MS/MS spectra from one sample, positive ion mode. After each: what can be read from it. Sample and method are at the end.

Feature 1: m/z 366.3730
very strong (over 50%): 366.3748 [precursor]
strong (20 to 50%): 83.0857 [C6H11+]; 349.3452 [C24H45O+]
medium (5 to 20%): 95.0854 [C7H11+]; 109.1009 [C8H13+]; 117.9431; 125.0969 [C8H13O+]; 128.1074 [C7H14NO+]; 135.1116; 139.1071; 149.1323 [C11H17+]; 156.1404; 163.1496; 212.2021 [C13H26NO+]; 254.2465 [C16H32NO+]; 268.2634 [C17H34NO+]; 331.3307; 350.3485
Annotation: Probably FA 24:1 amide, C24H47NO, as [M+H]+. Estimated probability 0.74. It comes off at 8.0 min.

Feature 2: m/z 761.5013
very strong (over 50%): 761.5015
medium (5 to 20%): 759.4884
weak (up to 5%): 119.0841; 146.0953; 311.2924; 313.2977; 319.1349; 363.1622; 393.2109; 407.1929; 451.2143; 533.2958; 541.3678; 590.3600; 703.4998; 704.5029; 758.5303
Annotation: Best ion formula, uncertain: C38H74NaO13+. It comes off at 6.1 min.

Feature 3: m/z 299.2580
very strong (over 50%): 141.1267 [C9H17O+]; 253.2506; 299.2583 [precursor]
strong (20 to 50%): 81.0698 [C6H9+]; 83.0854 [C6H11+]; 97.1011 [C7H13+]; 111.1166 [C8H15+]; 123.1164 [C9H15+]; 245.2247 [C18H29+]; 263.2362 [C18H31O+]; 281.2455 [C18H33O2+]
medium (5 to 20%): 95.0860 [C7H11+]; 109.1010 [C8H13+]; 125.1305; 133.1024; 137.0950 [C9H13O+]; 235.2401; 254.2573
Annotation: Ion C18H35O3+, likely [M+H]+ of C18H34O3; structure open. Estimated probability 0.89. It comes off at 5.1 min.
Structure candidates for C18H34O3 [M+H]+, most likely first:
  10-Oxooctadecanoic acid, CCCCCCCCC(=O)CCCCCCCCC(=O)O (0.26)
  FA 18:1+1O, CCCCCCCCC1OC1CCCCCCCC(=O)O (0.05)
  none of these (0.69)

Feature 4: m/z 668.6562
very strong (over 50%): 264.2673 [C18H34N+]; 650.6427 [C42H84NO3+]; 668.6568 [precursor]
strong (20 to 50%): 282.2778 [C18H36NO+]; 368.3915; 651.6449
medium (5 to 20%): 83.0834; 95.0855 [C7H11+]; 265.2658; 283.2838; 300.2885 [C18H38NO2+]; 318.2997 [C18H40NO3+]; 319.3123; 632.6268; 633.6404; 648.6306; 649.6308; 652.6493
Annotation: Probably Cer 42:0;O3, C42H85NO4, as [M+H]+. Estimated probability 0.79. It comes off at 8.2 min.

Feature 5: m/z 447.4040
very strong (over 50%): 89.0594; 133.0837; 195.1229 [C8H19O5+]
strong (20 to 50%): 177.1129; 445.2378; 447.3976
medium (5 to 20%): 93.0699 [C7H9+]; 95.0811; 99.1127; 125.1336; 127.1479 [C9H19+]; 166.0928; 185.1340; 205.1243; 400.2448; 405.2654; 409.3564; 428.3466
Annotation: Best ion formula, uncertain: C26H55O5+. Estimated probability 0.52. It comes off at 7.1 min.
Structure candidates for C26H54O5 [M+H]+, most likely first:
  2-[2-[2-(2-octadecoxyethoxy)ethoxy]ethoxy]ethanol, CCCCCCCCCCCCCCCCCCOCCOCCOCCOCCO (0.32)
  none of these (0.68)

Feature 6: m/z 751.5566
very strong (over 50%): 199.1690 [C12H23O2+]; 227.2002 [C14H27O2+]
medium (5 to 20%): 200.1721; 228.2035
weak (up to 5%): 85.1011; 171.1386; 201.1720; 243.1865; 255.2303 [C16H31O2+]; 256.2331
Annotation: Best ion formula, uncertain: C40H79O12+. This ion alone may not settle the call. Estimated probability 0.59. It comes off at 6.7 min.

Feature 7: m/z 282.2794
very strong (over 50%): 282.2801 [precursor]
strong (20 to 50%): 83.0860 [C6H11+]; 97.1017 [C7H13+]; 265.2498
medium (5 to 20%): 81.0691 [C6H9+]; 86.0597 [C4H8NO+]; 95.0845 [C7H11+]; 97.0643 [C6H9O+]; 100.0747 [C5H10NO+]; 111.1170 [C8H15+]; 121.0998; 135.1139; 137.1283; 139.1098; 139.1499; 149.1324 [C11H17+]; 247.2412 [C18H31+]; 248.2481
Annotation: The ion is C18H36NO+. Estimated probability 1.00. It comes off at 5.8 min.

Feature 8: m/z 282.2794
very strong (over 50%): 282.2803 [precursor]
strong (20 to 50%): 97.1014 [C7H13+]
medium (5 to 20%): 83.0861 [C6H11+]; 97.0648 [C6H9O+]; 100.0775; 111.1172 [C8H15+]; 114.0917 [C6H12NO+]; 121.1014 [C9H13+]; 128.1078 [C7H14NO+]; 135.1167 [C10H15+]; 142.1236 [C8H16NO+]; 149.1327 [C11H17+]; 170.1539 [C10H20NO+]; 247.2459; 265.2516 [C18H33O+]
weak (up to 5%): 81.0700 [C6H9+]; 248.2506; 266.2517
Annotation: Tentatively the lipid FA 18:1 amide (C18H35NO, [M+H]+). Estimated probability 0.51. It comes off at 5.9 min.

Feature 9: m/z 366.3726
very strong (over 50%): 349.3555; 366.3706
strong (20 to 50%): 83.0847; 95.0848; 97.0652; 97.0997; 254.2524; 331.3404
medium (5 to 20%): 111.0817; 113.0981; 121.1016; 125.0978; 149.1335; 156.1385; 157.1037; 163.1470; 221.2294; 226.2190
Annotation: Best ion formula, uncertain: C24H48NO+. It comes off at 8.0 min.

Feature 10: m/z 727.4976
very strong (over 50%): 727.4979 [precursor]
medium (5 to 20%): 501.3056
weak (up to 5%): 87.0477; 135.1162 [C10H15+]; 169.1003 [C13H13+]; 186.1228; 227.2006 [C14H27O2+]; 243.1261; 319.1358 [C12H24NaO8+]; 369.2251; 413.2504; 443.3046; 457.2758 [C22H42NaO8+]; 458.2857; 502.3087; 723.5364; 724.5435; 725.4882
Annotation: Best ion formula, uncertain: C38H72NaO11+. This ion alone may not settle the call. Estimated probability 0.55. It comes off at 7.4 min.

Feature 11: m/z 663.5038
very strong (over 50%): 171.1373 [C10H19O2+]; 199.1694 [C12H23O2+]; 227.1998 [C14H27O2+]; 255.2311 [C16H31O2+]
strong (20 to 50%): 256.2351
medium (5 to 20%): 172.1419; 200.1711; 228.2042
weak (up to 5%): 81.0334; 95.0844; 135.1015; 197.1512; 201.1760; 210.0800; 215.1663; 339.3294; 357.2601; 660.4653
Annotation: Best ion formula, uncertain: C36H71O10+. This ion alone may not settle the call. Estimated probability 0.67. It comes off at 7.0 min.

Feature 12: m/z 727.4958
very strong (over 50%): 727.4988 [precursor]
strong (20 to 50%): 501.3016 [C24H46NaO9+]
medium (5 to 20%): 227.2036; 319.1367; 502.3071
weak (up to 5%): 372.3893; 377.2165; 413.2425; 443.2934; 457.2739 [C22H42NaO8+]; 473.2733; 503.3146; 527.3185 [C26H48NaO9+]; 529.3390 [C28H49O9+]; 568.4258; 723.5445; 724.5405; 725.6053
Annotation: Best ion formula, uncertain: C38H72NaO11+. This ion alone may not settle the call. Estimated probability 0.57. It comes off at 7.4 min.

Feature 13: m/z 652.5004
very strong (over 50%): 171.1374 [C10H19O2+]; 227.2001 [C14H27O2+]
strong (20 to 50%): 652.4988 [precursor]
medium (5 to 20%): 172.1422; 199.1690 [C12H23O2+]; 228.2050; 457.2787
weak (up to 5%): 109.1000; 117.0907; 215.1686; 311.2912; 453.3042; 513.3421; 635.4703; 649.4458
Annotation: Tentatively CCCCCCCCCCCC(=O)OCCOCCOCCOCCOCCOCCOCCOC(=O)CCCCCCC or a related isomer (C34H66O10, [M+NH4]+). Likely class: Fatty Acyls. Estimated probability 0.68. It comes off at 6.4 min.
Structure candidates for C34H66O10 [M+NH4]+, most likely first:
  CCCCCCCCCCCC(=O)OCCOCCOCCOCCOCCOCCOCCOC(=O)CCCCCCC (0.68)
  none of these (0.32)

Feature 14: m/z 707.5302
very strong (over 50%): 199.1692 [C12H23O2+]; 227.2004 [C14H27O2+]
strong (20 to 50%): 171.1384 [C10H19O2+]; 255.2323 [C16H31O2+]
medium (5 to 20%): 200.1708; 228.2031; 339.3249 [C22H43O2+]
weak (up to 5%): 89.0595; 109.0986; 119.0856; 133.0877; 172.1394; 229.2077; 243.1956; 256.2360; 271.2297; 340.3281; 705.4506
Annotation: Best ion formula, uncertain: C38H75O11+. Estimated probability 0.54. It comes off at 6.8 min.
Structure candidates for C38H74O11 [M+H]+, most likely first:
  CCCCCCCCCCCCCC(=O)OCCOCCOCCOCCOCCOCCOCCOCCOC(=O)CCCCCCC (in silico) (0.14)
  none of these (0.86)

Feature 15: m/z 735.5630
very strong (over 50%): 171.1380 [C10H19O2+]; 227.2010 [C14H27O2+]; 283.2636 [C18H35O2+]
strong (20 to 50%): 199.1680 [C12H23O2+]; 228.2029; 255.2326 [C16H31O2+]; 284.2659
medium (5 to 20%): 172.1405; 256.2313
weak (up to 5%): 81.0698 [C6H9+]; 89.0594; 95.0851 [C7H11+]; 99.0835; 200.1699; 265.2811; 277.2242; 331.2549; 733.4937
Annotation: Tentatively CCCCCCCCCCCCCCCC(=O)OCCOCCOCCOCCOCCOCCOCCOCCOC(=O)CCCCCCC or a related isomer (C40H78O11, [M+H]+). A better scan would help confirm this. Estimated probability 0.55. It comes off at 7.4 min.
Structure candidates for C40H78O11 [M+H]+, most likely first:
  CCCCCCCCCCCCCCCC(=O)OCCOCCOCCOCCOCCOCCOCCOCCOC(=O)CCCCCCC (0.55)
  CCCCCCCCCCCCCCCC(=O)OCCOCCOCCOCCOCCOCCOCCOCCOC(=O)C(CC)CCCC (0.09)
  none of these (0.36)

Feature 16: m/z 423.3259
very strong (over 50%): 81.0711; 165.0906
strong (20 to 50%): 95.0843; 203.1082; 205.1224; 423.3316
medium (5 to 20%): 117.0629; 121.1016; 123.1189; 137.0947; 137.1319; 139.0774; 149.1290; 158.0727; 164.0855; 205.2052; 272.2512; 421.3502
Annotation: The ion is C29H43O2+. A better scan would help confirm this. It comes off at 7.9 min.

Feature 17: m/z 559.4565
very strong (over 50%): 227.2005 [C14H27O2+]
medium (5 to 20%): 199.1696 [C12H23O2+]; 228.2049; 255.2318 [C16H31O2+]; 538.5212; 539.5247
weak (up to 5%): 95.0852; 124.0853; 171.1377; 200.1707; 229.2011; 240.2654; 256.2325; 270.2808; 271.2841; 283.2602; 556.5336; 557.5378
Annotation: Tentatively CCCCCCCCCCCC(=O)OCCOCCOCCOCCOC(=O)CCCCCCCCCCC or a related isomer (C32H62O7, [M+H]+). A better scan would help confirm this. Estimated probability 0.62. It comes off at 8.0 min.
Structure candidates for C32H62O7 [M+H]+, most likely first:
  CCCCCCCCCCCC(=O)OCCOCCOCCOCCOC(=O)CCCCCCCCCCC (0.62)
  none of these (0.38)

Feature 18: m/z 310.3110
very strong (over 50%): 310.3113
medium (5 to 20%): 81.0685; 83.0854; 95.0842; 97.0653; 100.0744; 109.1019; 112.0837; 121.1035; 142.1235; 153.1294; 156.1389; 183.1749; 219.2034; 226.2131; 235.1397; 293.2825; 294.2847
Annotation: Probably FA 20:1 amide, C20H39NO, as [M+H]+. It comes off at 6.6 min.

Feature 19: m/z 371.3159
very strong (over 50%): 129.0542 [C6H9O3+]; 147.0646 [C6H11O4+]
strong (20 to 50%): 101.0585; 111.0443 [C6H7O2+]
medium (5 to 20%): 83.0489 [C5H7O+]; 130.0594
weak (up to 5%): 83.0862; 102.0678; 109.0980; 121.9457; 131.0546; 184.8859; 241.1891; 242.1889; 245.1857; 369.2732; 369.3427; 369.4282
Annotation: [M+H]+ of C22H42O4, probably Di(2-ethylhexyl) adipate, CCCCC(CC)COC(=O)CCCCC(=O)OCC(CC)CCCC. Estimated probability 0.84. It comes off at 7.1 min.
Structure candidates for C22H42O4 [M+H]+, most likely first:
  Di(2-ethylhexyl) adipate, CCCCC(CC)COC(=O)CCCCC(=O)OCC(CC)CCCC (0.84)
  none of these (0.16)

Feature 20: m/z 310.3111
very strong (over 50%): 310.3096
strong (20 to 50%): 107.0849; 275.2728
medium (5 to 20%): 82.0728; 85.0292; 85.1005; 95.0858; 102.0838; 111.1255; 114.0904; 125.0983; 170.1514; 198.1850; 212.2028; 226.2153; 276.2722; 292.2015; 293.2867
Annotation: Probably FA 20:1 amide, C20H39NO, as [M+H]+. It comes off at 6.6 min.

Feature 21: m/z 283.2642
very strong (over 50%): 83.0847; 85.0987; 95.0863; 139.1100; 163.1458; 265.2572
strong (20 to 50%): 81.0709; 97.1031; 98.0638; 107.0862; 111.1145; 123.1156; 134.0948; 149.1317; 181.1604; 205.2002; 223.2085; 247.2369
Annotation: The ion is C18H35O2+. It comes off at 6.6 min.

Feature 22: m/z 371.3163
very strong (over 50%): 129.0550 [C6H9O3+]; 147.0649 [C6H11O4+]
strong (20 to 50%): 101.0593 [C5H9O2+]
medium (5 to 20%): 83.0476; 111.0450 [C6H7O2+]; 113.1332 [C8H17+ (piece *CC(CC)CCCC)]; 130.0581
weak (up to 5%): 89.0597; 131.0577; 135.0677; 143.1430; 147.1052; 175.1475; 241.1740; 245.1940; 275.1401; 355.0730; 369.3181
Annotation: [M+H]+ of C22H42O4, probably Di(2-ethylhexyl) adipate, CCCCC(CC)COC(=O)CCCCC(=O)OCC(CC)CCCC. Estimated probability 0.71. It comes off at 7.1 min.
Structure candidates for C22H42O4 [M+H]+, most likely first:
  Di(2-ethylhexyl) adipate, CCCCC(CC)COC(=O)CCCCC(=O)OCC(CC)CCCC (0.71)
  bis(2,2,4-trimethylpentyl) hexanedioate, CC(C)CC(C)(C)COC(=O)CCCCC(=O)OCC(C)(C)CC(C)C (0.05)
  Dioctyl adipate, CCCCCCCCOC(=O)CCCCC(=O)OCCCCCCCC (0.04)
  none of these (0.20)

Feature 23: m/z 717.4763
very strong (over 50%): 717.4774 [precursor]
weak (up to 5%): 171.1387 [C10H19O2+]; 227.2007 [C14H27O2+]; 312.2961; 363.1606; 407.1906; 408.1898; 451.2111; 585.4039; 659.4723; 660.4720; 673.4482
Annotation: Tentatively CCCCCCCCCCCCCCCCCC(=O)OCCOCCOCCOCCOCCOCCOCCOCCOCC(=O)O or a related isomer (C36H70O12, [M+Na]+). Estimated probability 0.63. It comes off at 6.2 min.
Structure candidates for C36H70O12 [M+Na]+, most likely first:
  CCCCCCCCCCCCCCCCCC(=O)OCCOCCOCCOCCOCCOCCOCCOCCOCC(=O)O (0.63)
  CCCCCCCCCC(=O)OCCOCCOCCOCCOCCOCCOCCOCCOCCOC(=O)CCCCCCC (0.05)
  none of these (0.32)

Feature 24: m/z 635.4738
very strong (over 50%): 171.1375 [C10H19O2+]; 227.2009 [C14H27O2+]
medium (5 to 20%): 172.1419; 228.2043
weak (up to 5%): 133.0893; 173.1395; 199.1682; 229.2116; 259.1868; 271.2254; 311.2977; 359.2738; 632.4027; 633.4133
Annotation: Tentatively CCCCCCCCCCCC(=O)OCCOCCOCCOCCOCCOCCOCCOC(=O)CCCCCCC or a related isomer (C34H66O10, [M+H]+). Estimated probability 0.69. It comes off at 6.4 min.
Structure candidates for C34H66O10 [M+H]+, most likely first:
  CCCCCCCCCCCC(=O)OCCOCCOCCOCCOCCOCCOCCOC(=O)CCCCCCC (0.69)
  none of these (0.31)

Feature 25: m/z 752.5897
very strong (over 50%): 171.1374 [C10H19O2+]; 283.2625 [C18H35O2+]
strong (20 to 50%): 752.5916 [precursor]
medium (5 to 20%): 227.2010 [C14H27O2+]; 284.2655; 749.5220; 750.5245
weak (up to 5%): 89.0606; 147.1236; 172.1404; 173.1436; 228.1973; 255.2123; 360.3094; 613.4077; 629.4654; 663.4226; 690.5168
Annotation: Tentatively CCCCCCCCCCCCCCCC(=O)OCCOCCOCCOCCOCCOCCOCCOCCOC(=O)CCCCCCC or a related isomer (C40H78O11, [M+NH4]+). Estimated probability 0.54. It comes off at 7.4 min.
Structure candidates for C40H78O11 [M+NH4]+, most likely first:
  CCCCCCCCCCCCCCCC(=O)OCCOCCOCCOCCOCCOCCOCCOCCOC(=O)CCCCCCC (0.54)
  CCCCCCCCCCCCCCCC(=O)OCCOCCOCCOCCOCCOCCOCCOCCOC(=O)C(CC)CCCC (0.09)
  none of these (0.37)

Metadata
Sample origin: Homo sapiens
Mass spectrometer: maXis
Material: feces (swab extract)
Extract: 90% ethanol
Data set: AMG 500 09202016
